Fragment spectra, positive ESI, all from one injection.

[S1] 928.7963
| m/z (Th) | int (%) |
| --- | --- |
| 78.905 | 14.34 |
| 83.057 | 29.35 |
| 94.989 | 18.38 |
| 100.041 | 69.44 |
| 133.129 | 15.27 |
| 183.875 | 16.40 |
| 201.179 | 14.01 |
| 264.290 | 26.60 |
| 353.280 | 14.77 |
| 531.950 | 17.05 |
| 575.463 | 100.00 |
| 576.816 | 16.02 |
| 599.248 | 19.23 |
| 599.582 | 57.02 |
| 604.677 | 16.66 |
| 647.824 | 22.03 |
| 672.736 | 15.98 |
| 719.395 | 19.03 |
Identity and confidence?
Tentative composition C58H106NO7+. Retention 40.8 min.

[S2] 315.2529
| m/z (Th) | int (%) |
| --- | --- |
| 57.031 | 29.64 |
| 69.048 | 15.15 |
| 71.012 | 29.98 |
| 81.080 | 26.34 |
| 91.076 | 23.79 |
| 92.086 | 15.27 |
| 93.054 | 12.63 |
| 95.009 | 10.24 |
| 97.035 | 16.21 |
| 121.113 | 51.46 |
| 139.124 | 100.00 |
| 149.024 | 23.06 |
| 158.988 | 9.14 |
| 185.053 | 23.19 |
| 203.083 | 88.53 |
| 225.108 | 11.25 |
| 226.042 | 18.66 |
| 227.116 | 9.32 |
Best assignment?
Tentative composition C18H35O4+. This scan alone may not settle the call. Much of the strong signal is not assigned to this ion. Retention 40.8 min.

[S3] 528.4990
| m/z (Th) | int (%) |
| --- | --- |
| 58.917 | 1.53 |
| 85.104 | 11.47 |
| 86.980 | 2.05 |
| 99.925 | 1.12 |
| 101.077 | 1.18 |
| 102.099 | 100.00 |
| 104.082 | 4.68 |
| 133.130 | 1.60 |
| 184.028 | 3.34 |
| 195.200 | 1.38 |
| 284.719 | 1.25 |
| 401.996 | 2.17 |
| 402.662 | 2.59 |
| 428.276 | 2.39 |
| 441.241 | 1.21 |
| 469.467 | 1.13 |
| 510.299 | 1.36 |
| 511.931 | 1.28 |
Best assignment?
Tentative composition C32H66NO4+. This scan alone may not settle the call. Much of the strong signal is not assigned to this ion. Retention 40.8 min.

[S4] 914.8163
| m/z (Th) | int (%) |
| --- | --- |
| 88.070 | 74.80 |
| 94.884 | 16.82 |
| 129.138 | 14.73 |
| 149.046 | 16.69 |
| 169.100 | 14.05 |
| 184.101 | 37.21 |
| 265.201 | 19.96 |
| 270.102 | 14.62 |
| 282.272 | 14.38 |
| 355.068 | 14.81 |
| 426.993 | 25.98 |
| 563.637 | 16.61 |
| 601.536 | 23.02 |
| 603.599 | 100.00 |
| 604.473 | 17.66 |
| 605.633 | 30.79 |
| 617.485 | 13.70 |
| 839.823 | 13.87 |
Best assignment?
Tentative composition C58H108NO6+. Much of the strong signal is not assigned to this ion. Retention 40.8 min.

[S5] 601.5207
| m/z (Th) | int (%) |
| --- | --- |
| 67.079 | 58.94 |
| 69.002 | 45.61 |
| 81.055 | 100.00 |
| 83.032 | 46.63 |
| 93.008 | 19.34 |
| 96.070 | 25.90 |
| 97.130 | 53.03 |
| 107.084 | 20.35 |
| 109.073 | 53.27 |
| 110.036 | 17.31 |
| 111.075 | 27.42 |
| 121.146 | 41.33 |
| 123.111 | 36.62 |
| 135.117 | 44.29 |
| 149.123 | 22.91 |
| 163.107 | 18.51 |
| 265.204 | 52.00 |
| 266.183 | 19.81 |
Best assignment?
Composition C39H69O4+; not identified further. This scan alone may not settle the call. Much of the strong signal is not assigned to this ion. Retention 40.8 min.

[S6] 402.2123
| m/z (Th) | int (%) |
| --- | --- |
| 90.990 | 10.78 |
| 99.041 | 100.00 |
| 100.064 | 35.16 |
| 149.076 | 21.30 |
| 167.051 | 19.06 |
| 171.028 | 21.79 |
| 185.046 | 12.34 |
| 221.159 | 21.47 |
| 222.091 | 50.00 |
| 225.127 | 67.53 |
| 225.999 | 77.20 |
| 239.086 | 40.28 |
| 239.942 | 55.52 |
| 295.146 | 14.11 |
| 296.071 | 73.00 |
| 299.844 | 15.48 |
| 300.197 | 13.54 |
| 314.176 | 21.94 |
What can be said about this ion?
Tentative composition C19H32NO8+. Much of the strong signal is not assigned to this ion. Retention 40.8 min.

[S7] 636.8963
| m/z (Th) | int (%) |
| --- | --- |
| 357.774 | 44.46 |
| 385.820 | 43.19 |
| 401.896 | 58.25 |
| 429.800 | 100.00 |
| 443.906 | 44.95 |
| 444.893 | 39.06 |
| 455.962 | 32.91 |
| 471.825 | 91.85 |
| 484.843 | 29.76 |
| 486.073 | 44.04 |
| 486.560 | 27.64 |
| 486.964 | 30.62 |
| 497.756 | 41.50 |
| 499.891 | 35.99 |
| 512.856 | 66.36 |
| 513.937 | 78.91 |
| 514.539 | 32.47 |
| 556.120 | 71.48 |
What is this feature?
Reads as inorganic or metal-containing ion. Estimated probability 0.65. Retention 40.8 min.

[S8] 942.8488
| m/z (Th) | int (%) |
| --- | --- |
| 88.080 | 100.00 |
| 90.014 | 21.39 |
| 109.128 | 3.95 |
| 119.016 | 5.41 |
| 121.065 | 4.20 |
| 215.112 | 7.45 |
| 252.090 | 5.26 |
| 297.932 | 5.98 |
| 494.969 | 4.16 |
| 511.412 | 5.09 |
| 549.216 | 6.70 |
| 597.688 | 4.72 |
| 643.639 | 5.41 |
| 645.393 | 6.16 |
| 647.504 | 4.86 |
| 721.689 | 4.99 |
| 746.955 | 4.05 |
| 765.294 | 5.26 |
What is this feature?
Composition C60H112NO6+; not identified further. Much of the strong signal is not assigned to this ion. Retention 40.8 min.

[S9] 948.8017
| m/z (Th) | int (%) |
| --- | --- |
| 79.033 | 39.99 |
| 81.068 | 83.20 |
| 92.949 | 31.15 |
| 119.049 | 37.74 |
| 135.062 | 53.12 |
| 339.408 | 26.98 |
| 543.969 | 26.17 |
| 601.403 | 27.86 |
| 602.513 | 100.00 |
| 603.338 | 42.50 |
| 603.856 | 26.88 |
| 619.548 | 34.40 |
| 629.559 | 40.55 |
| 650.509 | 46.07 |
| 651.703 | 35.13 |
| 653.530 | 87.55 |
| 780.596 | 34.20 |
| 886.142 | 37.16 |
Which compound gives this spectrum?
Composition C61H106NO6+; not identified further. Much of the strong signal is not assigned to this ion. Retention 40.8 min.

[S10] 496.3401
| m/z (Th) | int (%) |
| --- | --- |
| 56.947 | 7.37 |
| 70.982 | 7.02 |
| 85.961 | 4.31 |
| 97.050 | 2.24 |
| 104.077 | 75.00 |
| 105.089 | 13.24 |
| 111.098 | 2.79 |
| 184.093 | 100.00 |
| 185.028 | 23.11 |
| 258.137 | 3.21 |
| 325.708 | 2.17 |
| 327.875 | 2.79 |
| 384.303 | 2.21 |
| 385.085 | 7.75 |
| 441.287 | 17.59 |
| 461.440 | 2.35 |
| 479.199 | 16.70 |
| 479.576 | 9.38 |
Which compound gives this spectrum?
Composition C24H51NO7P+; not identified further. This scan alone may not settle the call. Much of the strong signal is not assigned to this ion. Retention 40.8 min.

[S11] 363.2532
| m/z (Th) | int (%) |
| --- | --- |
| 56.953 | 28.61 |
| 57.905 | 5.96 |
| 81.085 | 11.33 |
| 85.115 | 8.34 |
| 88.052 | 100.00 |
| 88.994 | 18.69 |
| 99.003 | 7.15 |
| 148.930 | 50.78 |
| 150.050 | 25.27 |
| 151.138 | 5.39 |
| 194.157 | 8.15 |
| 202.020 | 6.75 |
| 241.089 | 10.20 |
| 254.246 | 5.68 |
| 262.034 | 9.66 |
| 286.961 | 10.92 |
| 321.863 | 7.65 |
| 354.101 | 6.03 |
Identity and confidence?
Tentative composition C22H35O4+. Much of the strong signal is not assigned to this ion. Retention 40.8 min.

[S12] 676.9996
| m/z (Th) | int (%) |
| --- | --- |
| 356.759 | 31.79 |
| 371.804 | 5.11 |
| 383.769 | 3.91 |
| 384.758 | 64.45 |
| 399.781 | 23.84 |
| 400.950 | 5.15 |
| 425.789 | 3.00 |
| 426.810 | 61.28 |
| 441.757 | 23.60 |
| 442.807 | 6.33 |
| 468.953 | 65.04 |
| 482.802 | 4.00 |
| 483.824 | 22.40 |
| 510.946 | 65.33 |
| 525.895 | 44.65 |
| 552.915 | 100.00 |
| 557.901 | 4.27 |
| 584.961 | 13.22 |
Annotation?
Reads as inorganic or metal-containing ion. Estimated probability 0.65. Retention 40.8 min.

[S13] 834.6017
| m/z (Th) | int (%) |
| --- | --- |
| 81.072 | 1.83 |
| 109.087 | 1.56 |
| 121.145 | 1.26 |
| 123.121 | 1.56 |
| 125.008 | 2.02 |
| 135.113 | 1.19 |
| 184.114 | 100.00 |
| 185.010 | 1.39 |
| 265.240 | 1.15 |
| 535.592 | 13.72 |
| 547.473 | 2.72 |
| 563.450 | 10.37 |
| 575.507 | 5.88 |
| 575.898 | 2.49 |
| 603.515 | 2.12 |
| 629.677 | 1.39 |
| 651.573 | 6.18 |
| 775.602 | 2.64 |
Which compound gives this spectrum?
Tentative composition C48H85NO8P+. Much of the strong signal is not assigned to this ion. Retention 40.8 min.

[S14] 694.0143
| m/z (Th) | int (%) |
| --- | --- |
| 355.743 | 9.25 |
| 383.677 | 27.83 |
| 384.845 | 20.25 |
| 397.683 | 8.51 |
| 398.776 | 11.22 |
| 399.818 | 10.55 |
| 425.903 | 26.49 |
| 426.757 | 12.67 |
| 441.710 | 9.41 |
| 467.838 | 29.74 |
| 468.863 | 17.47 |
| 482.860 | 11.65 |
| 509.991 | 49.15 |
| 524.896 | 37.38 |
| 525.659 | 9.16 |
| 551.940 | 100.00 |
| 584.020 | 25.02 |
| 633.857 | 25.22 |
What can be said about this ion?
Reads as inorganic or metal-containing ion. Estimated probability 0.65. Retention 40.8 min.

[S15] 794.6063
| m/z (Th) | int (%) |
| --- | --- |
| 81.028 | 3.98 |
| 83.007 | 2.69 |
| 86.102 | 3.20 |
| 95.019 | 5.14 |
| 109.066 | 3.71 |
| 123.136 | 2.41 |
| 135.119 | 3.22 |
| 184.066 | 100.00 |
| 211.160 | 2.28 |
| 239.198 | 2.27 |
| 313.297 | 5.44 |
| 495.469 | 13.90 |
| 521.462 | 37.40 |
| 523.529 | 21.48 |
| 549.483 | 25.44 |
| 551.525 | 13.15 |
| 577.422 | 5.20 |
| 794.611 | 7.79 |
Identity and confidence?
Tentative composition C46H85NO7P+. This scan alone may not settle the call. Retention 40.8 min.

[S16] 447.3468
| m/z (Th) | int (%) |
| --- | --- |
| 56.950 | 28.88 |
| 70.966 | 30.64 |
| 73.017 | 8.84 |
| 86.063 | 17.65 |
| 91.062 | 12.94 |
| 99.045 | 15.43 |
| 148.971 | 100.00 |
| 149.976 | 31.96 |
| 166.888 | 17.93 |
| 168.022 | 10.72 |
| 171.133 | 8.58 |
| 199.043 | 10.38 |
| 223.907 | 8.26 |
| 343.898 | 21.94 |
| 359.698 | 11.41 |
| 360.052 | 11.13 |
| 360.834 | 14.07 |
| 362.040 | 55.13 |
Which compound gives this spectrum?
Tentative composition C28H47O4+. Much of the strong signal is not assigned to this ion. Retention 40.9 min.

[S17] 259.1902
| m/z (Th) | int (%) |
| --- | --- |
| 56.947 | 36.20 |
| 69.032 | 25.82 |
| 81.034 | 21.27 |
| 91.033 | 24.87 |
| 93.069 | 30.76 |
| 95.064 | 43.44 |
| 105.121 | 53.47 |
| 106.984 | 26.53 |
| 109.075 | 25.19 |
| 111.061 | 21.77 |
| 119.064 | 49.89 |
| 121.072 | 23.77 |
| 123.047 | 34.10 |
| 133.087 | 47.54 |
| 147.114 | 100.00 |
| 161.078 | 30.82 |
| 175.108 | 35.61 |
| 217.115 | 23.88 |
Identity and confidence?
No confident match or formula. Retention 40.9 min.

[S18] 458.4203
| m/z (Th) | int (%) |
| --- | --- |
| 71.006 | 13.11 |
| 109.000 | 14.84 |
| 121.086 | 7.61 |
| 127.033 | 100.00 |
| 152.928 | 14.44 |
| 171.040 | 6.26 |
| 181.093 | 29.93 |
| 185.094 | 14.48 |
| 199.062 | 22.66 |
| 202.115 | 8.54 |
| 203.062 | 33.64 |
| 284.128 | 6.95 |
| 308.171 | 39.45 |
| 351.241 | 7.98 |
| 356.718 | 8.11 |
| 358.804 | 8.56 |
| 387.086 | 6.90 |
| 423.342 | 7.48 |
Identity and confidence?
Unknown. Retention 40.9 min.

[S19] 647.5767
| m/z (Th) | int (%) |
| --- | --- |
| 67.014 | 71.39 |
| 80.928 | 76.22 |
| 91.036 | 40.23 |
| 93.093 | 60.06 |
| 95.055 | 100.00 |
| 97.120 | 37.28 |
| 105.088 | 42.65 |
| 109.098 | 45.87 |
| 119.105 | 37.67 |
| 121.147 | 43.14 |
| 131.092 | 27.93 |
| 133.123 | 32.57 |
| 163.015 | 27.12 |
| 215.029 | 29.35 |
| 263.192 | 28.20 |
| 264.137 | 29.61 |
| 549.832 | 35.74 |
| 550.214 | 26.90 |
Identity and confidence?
Tentative composition C45H75O2+. This ion alone may not settle the call. Much of the strong signal is not assigned to this ion. Retention 40.9 min.

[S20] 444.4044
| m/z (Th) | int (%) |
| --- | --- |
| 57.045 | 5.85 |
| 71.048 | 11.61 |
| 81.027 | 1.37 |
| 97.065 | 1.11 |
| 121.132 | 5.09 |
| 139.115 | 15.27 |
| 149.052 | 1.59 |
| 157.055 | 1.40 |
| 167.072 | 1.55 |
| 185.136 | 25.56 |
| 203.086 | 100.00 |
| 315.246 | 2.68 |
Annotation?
Tentative composition C26H54NO4+. This scan alone may not settle the call. Retention 40.9 min.

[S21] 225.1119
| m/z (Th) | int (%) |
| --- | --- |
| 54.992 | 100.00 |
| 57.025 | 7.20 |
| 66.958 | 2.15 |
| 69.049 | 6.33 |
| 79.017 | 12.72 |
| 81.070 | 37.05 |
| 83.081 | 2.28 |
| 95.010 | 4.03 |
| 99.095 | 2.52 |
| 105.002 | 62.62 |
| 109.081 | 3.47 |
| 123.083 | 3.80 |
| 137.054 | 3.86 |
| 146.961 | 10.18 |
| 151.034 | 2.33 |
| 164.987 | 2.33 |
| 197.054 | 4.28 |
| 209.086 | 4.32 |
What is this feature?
Composition C12H17O4+; not identified further. This scan alone may not settle the call. Retention 40.9 min.

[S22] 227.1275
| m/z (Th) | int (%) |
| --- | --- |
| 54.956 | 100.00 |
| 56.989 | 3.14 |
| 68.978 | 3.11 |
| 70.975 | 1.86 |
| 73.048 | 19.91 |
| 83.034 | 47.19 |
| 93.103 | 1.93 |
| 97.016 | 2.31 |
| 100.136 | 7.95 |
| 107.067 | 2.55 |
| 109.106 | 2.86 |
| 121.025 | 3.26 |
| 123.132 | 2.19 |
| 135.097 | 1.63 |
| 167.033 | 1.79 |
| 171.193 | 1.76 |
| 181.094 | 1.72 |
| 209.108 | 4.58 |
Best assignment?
Composition C12H19O4+; not identified further. This scan alone may not settle the call. Much of the strong signal is not assigned to this ion. Retention 40.9 min.

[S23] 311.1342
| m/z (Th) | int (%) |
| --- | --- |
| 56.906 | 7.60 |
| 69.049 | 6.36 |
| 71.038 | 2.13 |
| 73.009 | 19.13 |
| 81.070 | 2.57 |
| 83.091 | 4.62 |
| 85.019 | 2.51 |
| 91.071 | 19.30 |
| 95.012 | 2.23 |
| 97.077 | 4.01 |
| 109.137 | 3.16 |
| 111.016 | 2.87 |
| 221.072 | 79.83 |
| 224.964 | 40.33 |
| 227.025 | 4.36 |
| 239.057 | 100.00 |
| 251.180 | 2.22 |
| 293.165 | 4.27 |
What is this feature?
Reads as siloxane background ion. This scan alone may not settle the call. Estimated probability 0.93. Retention 40.9 min.

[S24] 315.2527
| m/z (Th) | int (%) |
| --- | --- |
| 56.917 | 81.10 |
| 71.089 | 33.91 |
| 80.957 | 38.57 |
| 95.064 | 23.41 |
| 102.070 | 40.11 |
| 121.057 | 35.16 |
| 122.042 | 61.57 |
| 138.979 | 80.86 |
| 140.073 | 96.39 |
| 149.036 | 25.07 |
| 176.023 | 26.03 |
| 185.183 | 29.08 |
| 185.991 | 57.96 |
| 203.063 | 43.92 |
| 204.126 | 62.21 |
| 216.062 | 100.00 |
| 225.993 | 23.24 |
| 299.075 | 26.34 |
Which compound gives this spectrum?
Tentative composition C18H35O4+. This scan alone may not settle the call. Much of the strong signal is not assigned to this ion. Retention 40.9 min.

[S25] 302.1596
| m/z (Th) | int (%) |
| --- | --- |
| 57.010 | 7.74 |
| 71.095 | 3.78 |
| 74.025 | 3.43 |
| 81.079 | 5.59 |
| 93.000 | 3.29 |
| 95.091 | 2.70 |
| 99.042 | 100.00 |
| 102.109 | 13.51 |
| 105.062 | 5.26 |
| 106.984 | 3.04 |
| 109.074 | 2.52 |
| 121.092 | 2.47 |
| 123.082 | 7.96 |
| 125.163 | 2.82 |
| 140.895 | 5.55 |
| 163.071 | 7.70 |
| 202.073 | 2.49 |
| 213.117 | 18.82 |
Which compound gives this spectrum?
Composition C14H24NO6+; not identified further. This scan alone may not settle the call. Much of the strong signal is not assigned to this ion. Retention 40.9 min.

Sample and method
Species: Homo sapiens
Mass spectrometer: Orbitrap Eclipse
Study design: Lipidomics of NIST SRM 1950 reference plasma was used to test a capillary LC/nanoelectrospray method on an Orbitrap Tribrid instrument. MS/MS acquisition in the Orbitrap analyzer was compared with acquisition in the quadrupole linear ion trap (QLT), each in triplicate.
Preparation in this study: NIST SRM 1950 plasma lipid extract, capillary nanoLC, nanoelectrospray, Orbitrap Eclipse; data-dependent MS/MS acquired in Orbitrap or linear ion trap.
Method: MS/MS in quadrupole linear ion trap
Material: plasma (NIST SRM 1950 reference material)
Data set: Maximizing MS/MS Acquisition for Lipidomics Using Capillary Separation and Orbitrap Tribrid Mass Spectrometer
